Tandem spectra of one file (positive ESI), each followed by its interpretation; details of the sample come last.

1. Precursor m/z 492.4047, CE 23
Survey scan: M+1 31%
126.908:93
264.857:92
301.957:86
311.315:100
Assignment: Ion formula C30H54NO4+; adduct and structure open. A better scan would help confirm this. Much of the strong signal is not assigned to this ion. Observed at 1080 s.

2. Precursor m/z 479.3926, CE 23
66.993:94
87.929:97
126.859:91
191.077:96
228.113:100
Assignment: Ion formula probably C29H52NO4+. The selected precursor is its M+1 isotope peak. The spectrum may be mixed. Observed at 1081 s.

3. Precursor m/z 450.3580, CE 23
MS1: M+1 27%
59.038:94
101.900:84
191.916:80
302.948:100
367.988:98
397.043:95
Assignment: Ion formula probably C27H48NO4+. A better scan would help confirm this. Much of the strong signal is not assigned to this ion. Observed at 1081 s.

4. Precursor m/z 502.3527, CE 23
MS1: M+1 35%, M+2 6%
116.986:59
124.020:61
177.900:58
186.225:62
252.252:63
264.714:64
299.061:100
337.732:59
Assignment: Likely siloxane background ion. A better scan would help confirm this. Observed at 1083 s.

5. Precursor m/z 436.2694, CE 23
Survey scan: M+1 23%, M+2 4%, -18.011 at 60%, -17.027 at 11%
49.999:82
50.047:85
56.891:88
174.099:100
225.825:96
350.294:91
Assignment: Ion formula probably C24H38NO6+. A better scan would help confirm this. Much of the strong signal is not assigned to this ion. Observed at 1084 s.

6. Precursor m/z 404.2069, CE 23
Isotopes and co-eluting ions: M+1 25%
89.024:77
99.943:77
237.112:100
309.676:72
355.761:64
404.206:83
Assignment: Ion formula probably C22H30NO6+. Observed at 1084 s.

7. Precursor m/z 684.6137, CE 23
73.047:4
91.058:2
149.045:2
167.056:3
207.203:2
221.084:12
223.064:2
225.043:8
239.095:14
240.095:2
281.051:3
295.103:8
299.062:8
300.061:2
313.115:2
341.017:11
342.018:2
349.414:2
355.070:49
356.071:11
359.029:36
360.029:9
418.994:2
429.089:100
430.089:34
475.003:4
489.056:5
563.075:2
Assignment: Likely siloxane background ion. The spectrum may be mixed. Observed at 1084 s.

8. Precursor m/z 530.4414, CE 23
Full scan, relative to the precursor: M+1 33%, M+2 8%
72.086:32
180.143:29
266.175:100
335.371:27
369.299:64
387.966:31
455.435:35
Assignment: Ion formula probably C30H60NO6+. Observed at 1084 s.

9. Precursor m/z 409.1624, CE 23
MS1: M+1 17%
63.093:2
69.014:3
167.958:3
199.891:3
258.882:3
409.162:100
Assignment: Ion formula probably C22H26NaO6+. Another ion of the same compound would help confirm this. Observed at 1085 s.

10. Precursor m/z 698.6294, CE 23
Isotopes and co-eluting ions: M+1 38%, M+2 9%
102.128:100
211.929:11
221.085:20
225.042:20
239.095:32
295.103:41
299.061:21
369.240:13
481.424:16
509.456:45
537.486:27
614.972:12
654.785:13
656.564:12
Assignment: Ion formula C42H84NO6+; adduct and structure open. Observed at 1085 s.

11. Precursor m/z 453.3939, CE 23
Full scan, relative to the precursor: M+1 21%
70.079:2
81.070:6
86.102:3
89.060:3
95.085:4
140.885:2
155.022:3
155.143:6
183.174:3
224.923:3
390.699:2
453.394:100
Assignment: Ion C28H53O4+, likely [M+H-H2O]+ of C28H54O5; structure open. Likely class: Glycerolipids. Observed at 1085 s.
Possible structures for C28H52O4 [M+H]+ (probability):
- decanoyl (Z)-octadec-9-eneperoxoate, CCCCCCCCC=CCCCCCCCC(=O)OOC(=O)CCCCCCCCC, p=16%
- none of these, p=84%

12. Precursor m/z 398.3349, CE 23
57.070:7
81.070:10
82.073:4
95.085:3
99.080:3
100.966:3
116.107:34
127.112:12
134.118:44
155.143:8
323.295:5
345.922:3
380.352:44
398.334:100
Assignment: Ion formula C24H45O4+; adduct and structure open. The selected precursor is its M+1 isotope peak. The spectrum may be mixed. Observed at 1086 s.

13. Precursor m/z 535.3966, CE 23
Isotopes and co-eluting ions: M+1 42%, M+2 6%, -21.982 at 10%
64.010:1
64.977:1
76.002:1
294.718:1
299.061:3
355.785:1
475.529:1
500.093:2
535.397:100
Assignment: Ion formula probably C30H56NaO6+. Another ion of the same compound would help confirm this. Observed at 1086 s.

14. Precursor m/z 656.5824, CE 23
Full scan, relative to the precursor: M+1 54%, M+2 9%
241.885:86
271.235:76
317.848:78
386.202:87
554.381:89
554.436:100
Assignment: Ion formula probably C39H78NO6+. A better scan would help confirm this. Much of the strong signal is not assigned to this ion. Observed at 1086 s.

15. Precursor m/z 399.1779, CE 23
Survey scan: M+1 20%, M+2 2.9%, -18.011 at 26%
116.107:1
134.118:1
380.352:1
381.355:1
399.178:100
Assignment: Ion formula probably C21H28NaO6+. Another ion of the same compound would help confirm this. Observed at 1087 s.

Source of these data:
Organism: Homo sapiens
Acquired on: Thermo Orbitrap Exploris 240
Study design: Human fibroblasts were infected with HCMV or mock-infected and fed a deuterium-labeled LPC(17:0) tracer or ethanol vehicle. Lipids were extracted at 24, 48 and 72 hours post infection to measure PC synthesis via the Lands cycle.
Material: cultured fibroblast cells
Treatment: mock infection
Strain: HFF-hTERT fibroblasts
Time: 72 hours post infection
Data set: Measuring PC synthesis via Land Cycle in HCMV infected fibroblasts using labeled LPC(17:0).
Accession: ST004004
